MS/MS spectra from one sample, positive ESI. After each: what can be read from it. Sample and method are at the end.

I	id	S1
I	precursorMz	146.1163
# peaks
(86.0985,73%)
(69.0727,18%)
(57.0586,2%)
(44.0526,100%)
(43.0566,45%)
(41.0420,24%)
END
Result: Composition C7H16NO2+; not identified further. Possibly formed in the source. Much of the strong signal is not assigned to this ion. It comes off at 0.6 min.

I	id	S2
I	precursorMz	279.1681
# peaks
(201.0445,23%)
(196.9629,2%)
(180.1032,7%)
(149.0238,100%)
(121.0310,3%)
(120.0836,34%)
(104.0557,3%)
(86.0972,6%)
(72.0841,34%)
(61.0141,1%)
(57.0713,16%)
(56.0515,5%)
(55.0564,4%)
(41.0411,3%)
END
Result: By mass alone: 86.0972 C5H12N+, 57.0713 C4H9+. It comes off at 0.6 min.

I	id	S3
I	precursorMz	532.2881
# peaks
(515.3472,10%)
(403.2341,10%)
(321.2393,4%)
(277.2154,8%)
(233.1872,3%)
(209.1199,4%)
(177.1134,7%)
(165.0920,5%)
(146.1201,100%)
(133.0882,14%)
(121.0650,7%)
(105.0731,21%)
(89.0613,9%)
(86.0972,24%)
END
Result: By mass alone: 146.1201 C7H16NO2+, 89.0613 C4H9O2+, 86.0972 C5H12N+. It comes off at 0.6 min.

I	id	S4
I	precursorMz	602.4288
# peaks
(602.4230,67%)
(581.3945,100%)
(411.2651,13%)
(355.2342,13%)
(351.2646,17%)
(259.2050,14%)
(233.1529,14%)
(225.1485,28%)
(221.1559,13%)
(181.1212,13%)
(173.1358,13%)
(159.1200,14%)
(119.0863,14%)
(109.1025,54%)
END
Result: By mass alone: 109.1025 C8H13+. It comes off at 0.6 min.

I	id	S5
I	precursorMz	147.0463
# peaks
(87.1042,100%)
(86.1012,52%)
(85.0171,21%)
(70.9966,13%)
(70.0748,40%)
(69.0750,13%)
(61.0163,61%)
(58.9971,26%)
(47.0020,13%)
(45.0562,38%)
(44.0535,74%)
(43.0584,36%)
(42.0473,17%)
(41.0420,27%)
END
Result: Tentative composition C6H11O2S+. This ion alone may not settle the call. Much of the strong signal is not assigned to this ion. It comes off at 0.6 min.

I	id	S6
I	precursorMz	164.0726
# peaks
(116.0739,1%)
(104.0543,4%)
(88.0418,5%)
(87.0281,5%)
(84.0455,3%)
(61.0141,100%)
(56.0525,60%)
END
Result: Composition C6H14NO2S+; not identified further. Much of the strong signal is not assigned to this ion. It comes off at 0.6 min.

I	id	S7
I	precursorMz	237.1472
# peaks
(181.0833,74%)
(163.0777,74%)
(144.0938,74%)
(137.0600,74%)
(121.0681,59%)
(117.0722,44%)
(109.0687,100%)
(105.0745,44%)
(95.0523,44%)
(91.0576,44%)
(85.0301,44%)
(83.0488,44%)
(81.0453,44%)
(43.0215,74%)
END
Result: Tentative composition C14H21O3+. Much of the strong signal is not assigned to this ion. It comes off at 0.6 min.

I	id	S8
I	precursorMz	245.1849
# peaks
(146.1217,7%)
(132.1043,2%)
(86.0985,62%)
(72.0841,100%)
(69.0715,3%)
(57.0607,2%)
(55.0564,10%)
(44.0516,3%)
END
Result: Tentative composition C12H25N2O3+. The call may need more than this one scan. Much of the strong signal is not assigned to this ion. It comes off at 0.6 min.

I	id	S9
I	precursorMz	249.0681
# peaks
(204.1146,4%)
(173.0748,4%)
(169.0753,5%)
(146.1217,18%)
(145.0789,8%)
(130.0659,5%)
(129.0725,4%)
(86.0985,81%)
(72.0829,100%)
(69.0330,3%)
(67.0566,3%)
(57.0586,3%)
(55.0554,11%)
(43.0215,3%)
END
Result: Ranked ion formulas (unconfirmed): C12H13N2O2S+ (score 0.60, explains 56%). If right, neutral C12H12N2O2S, [M+H]+. Assuming C12H13N2O2S+: peaks explained: 130.0659 C9H8N+, 55.0554 C4H7+. It comes off at 0.6 min.

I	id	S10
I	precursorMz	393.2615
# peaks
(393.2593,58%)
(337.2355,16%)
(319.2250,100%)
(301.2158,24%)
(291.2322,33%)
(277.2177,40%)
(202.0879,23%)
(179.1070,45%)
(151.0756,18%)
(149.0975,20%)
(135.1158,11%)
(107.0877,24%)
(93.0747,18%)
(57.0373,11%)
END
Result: By mass alone: 107.0877 C8H11+. It comes off at 0.6 min.

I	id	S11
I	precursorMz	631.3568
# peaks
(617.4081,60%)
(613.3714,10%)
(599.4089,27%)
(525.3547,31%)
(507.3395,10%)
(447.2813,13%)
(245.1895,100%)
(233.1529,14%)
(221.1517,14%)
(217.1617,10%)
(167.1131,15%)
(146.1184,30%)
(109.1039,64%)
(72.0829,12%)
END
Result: By mass alone: 72.0829 C4H10N+. It comes off at 0.6 min.

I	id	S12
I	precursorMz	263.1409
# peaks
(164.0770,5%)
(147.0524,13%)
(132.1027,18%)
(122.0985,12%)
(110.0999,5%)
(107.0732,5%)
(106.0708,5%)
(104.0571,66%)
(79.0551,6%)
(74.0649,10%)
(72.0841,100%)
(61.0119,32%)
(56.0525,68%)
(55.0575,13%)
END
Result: Likely formula C11H22N2O3S ([M+H]+, ion C11H23N2O3S+). Much of the strong signal is not assigned to this ion. It comes off at 0.6 min.

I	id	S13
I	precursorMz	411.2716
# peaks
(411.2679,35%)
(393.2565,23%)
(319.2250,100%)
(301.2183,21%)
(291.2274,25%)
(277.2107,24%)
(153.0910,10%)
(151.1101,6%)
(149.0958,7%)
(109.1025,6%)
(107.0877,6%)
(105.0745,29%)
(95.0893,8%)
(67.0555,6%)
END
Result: By mass alone: 109.1025 C8H13+, 107.0877 C8H11+, 67.0555 C5H7+. It comes off at 0.6 min.

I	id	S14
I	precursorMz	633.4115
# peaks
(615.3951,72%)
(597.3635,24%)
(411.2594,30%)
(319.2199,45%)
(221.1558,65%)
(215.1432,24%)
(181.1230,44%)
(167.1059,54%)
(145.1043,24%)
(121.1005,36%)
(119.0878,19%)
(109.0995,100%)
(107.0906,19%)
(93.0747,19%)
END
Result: Unknown. It comes off at 0.6 min.

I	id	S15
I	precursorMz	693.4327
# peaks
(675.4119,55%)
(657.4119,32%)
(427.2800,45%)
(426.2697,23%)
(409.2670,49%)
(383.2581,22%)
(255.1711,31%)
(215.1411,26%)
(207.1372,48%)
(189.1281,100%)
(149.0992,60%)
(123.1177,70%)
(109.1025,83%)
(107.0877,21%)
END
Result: Tentative composition C42H61O8+. This ion alone may not settle the call. It comes off at 0.6 min.

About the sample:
Source: Haliotis discus hannai
Mass spectrometer: ABI Sciex 5600 TripleTOF
Treatment: 31 °C acute heat for 3 hours
Acclimation: 30 °C for 62 days
Method: positive ion mode, HILIC
Material: hepatopancreas
This injection: heat exposure: group H exposure to 31°C for 3hours; chromatography: HILIC; Acquity UPLC BEH Amide (100 x 2.1mm, 1.7µm)
Study: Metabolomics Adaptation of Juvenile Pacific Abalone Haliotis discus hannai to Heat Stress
